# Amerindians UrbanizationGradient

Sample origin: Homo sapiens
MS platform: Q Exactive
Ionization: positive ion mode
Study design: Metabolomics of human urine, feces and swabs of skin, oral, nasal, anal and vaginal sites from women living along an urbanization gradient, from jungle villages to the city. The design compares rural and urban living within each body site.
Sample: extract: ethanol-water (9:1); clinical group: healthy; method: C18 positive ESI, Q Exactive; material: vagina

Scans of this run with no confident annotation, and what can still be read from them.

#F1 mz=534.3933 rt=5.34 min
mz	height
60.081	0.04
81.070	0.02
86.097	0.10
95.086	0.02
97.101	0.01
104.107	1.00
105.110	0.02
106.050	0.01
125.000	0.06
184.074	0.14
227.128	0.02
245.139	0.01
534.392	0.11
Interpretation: Probably LPC O-20:2, C28H56NO6P, as [M+H]+. (p = 0.84)

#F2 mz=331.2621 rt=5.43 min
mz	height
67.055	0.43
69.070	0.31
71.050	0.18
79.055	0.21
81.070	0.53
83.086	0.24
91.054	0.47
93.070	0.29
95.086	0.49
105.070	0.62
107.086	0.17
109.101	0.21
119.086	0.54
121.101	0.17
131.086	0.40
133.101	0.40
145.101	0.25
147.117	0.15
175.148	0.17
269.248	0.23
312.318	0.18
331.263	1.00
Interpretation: Ion C22H35O2+, likely [M+H]+ of C22H34O2; structure open. Class: Fatty Acyls. (p = 0.79)

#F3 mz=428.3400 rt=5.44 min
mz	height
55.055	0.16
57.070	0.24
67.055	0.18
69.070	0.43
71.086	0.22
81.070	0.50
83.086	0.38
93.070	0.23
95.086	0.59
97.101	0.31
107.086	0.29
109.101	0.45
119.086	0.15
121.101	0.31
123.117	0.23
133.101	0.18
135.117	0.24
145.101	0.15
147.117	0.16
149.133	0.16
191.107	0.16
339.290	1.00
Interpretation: Ion formula probably C24H46NO5+.

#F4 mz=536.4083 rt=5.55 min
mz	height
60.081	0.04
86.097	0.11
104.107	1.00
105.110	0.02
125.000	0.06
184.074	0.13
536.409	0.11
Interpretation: Probably LPC O-20:1, C28H58NO6P, as [M+H]+. (p = 0.87)

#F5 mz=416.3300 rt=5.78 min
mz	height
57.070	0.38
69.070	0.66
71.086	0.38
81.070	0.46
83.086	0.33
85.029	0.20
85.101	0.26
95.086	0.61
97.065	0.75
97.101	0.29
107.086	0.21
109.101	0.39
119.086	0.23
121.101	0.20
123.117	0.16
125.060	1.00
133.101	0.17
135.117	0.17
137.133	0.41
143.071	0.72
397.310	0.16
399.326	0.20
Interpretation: Low-mass fragments fit 143.071 C7H11O3+, 125.060 C7H9O2+, 97.065 C6H9O+.

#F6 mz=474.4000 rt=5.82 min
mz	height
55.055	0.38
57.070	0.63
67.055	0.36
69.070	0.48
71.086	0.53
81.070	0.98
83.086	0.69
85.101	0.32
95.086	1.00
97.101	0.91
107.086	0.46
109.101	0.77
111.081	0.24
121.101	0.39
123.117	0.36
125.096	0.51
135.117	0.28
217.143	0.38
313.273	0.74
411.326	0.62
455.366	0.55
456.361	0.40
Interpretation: Low-mass fragments fit 97.101 C7H13+, 95.086 C7H11+, 81.070 C6H9+.

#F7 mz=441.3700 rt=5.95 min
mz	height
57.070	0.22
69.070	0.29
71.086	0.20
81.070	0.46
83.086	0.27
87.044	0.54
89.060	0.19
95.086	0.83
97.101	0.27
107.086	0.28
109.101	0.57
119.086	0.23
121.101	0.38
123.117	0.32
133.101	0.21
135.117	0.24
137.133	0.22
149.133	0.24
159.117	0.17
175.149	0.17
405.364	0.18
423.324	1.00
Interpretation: Ion C30H49O2+, likely [M+H]+ of C30H48O2; structure open. (p = 0.80).
Ranked candidates for C30H48O2 [M+H]+: allobetulone, CC1(C)CCC23CCC4(C)C(CCC5C6(C)CCC(=O)C(C)(C)C6CCC54C)C2C1OC3: 8% | Canophyllal, CC1C(=O)CCC2C1(C)CCC1C2(C)CCC2(C)C3CC(C)(C)CCC3(C=O)CCC12C: 6% | other: 86%

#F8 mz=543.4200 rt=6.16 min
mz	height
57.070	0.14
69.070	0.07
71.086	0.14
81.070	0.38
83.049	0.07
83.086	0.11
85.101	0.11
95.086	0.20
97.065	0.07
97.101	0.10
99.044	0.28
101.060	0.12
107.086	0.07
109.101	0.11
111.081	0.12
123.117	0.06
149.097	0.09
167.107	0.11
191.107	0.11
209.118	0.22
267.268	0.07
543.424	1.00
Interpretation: Low-mass fragments fit 99.044 C5H7O2+, 95.086 C7H11+, 81.070 C6H9+.

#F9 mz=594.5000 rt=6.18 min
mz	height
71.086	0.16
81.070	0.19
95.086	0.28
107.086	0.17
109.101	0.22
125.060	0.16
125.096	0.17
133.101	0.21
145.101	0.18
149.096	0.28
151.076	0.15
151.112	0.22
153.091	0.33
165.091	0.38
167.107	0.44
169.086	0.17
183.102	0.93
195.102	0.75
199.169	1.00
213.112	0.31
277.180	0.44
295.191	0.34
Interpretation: Low-mass fragments fit 151.112 C10H15O+, 149.096 C10H13O+, 95.086 C7H11+.

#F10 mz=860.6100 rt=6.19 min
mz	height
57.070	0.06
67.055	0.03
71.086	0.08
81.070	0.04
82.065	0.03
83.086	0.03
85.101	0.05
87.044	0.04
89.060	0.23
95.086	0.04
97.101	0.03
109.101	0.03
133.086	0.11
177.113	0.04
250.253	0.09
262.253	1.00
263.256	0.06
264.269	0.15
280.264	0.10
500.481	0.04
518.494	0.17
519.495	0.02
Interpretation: Tentatively the lipid Hex2Cer 34:2;O2 (C46H85NO13, [M+H]+). (p = 0.73)

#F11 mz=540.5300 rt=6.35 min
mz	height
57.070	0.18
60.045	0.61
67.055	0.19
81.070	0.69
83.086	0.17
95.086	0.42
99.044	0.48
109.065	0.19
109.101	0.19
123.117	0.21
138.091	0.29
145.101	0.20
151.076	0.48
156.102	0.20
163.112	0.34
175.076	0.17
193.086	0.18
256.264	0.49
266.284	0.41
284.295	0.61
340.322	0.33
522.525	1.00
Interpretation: Low-mass fragments fit 99.044 C5H7O2+, 81.070 C6H9+, 60.045 C2H6NO+.

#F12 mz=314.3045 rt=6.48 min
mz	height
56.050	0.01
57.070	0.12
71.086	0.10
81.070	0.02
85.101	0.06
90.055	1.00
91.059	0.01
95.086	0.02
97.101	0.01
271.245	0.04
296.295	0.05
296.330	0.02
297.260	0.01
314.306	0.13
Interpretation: Ion C19H40NO2+, likely [M+H]+ of C19H39NO2; structure open. (p = 0.70)

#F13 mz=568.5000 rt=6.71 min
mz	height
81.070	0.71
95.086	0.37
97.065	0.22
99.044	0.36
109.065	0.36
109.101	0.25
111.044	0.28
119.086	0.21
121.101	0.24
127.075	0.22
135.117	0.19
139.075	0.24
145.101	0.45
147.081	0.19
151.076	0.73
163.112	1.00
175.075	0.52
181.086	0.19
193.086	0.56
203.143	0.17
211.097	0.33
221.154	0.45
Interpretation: Low-mass fragments fit 163.112 C11H15O+, 145.101 C11H13+, 81.070 C6H9+.

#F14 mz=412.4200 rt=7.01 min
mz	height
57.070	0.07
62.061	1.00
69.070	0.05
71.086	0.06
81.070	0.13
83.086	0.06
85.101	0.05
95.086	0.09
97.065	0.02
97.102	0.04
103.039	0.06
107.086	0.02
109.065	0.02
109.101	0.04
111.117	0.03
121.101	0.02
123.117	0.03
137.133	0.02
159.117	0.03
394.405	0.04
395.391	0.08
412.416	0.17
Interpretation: Low-mass fragments fit 95.086 C7H11+, 81.070 C6H9+, 62.061 C2H8NO+.

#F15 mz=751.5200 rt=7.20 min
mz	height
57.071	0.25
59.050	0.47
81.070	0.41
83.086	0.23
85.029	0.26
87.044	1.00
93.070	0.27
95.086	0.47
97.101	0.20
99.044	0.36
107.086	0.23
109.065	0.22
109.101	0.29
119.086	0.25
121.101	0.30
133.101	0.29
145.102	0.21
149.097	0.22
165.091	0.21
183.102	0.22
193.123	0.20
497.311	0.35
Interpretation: Tentative formulas, best first: C39H75O13+, score 0.53. The first would be C39H74O13 as [M+H]+. Low-mass fragments fit 95.086 C7H11+, 87.044 C4H7O2+, 59.050 C3H7O+.

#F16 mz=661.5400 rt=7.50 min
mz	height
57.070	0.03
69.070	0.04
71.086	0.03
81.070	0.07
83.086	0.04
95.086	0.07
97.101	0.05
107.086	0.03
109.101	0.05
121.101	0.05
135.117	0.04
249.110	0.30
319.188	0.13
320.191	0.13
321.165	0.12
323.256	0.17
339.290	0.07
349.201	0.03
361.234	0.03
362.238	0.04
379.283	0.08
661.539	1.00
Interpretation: Ion formula probably C39H74NaO6+. A better scan would help confirm this. (p = 0.75)

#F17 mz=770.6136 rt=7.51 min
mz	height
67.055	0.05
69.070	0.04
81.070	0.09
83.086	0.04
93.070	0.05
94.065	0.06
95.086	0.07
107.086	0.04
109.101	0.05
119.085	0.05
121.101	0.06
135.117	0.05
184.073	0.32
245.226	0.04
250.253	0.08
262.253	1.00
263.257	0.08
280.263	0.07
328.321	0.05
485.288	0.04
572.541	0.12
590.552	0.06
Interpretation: Low-mass fragments fit 95.086 C7H11+, 94.065 C6H8N+, 81.070 C6H9+.

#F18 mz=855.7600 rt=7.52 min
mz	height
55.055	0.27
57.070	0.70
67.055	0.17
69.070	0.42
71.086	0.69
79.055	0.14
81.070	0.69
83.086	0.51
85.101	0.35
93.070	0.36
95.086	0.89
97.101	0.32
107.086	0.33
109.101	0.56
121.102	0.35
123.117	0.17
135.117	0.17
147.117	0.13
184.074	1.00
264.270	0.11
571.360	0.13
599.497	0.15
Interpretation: Low-mass fragments fit 95.086 C7H11+, 81.070 C6H9+, 57.070 C4H9+.

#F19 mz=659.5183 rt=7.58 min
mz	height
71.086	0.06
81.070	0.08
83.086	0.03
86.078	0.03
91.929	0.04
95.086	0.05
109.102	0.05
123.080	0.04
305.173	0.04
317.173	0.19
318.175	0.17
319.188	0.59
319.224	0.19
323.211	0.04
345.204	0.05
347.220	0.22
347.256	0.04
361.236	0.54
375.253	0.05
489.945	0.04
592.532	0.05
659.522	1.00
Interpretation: Low-mass fragments fit 109.102 C8H13+, 81.070 C6H9+, 71.086 C5H11+.

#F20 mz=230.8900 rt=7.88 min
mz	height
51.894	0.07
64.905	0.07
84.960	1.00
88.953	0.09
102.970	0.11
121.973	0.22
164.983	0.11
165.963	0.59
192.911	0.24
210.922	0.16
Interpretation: Likely inorganic or metal-containing ion. (p = 0.80)

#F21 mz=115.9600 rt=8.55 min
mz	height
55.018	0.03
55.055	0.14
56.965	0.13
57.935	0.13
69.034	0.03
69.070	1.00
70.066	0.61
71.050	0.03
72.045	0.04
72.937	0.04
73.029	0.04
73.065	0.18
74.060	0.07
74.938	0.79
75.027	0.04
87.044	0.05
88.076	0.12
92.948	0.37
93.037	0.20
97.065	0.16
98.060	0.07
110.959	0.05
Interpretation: No annotation.
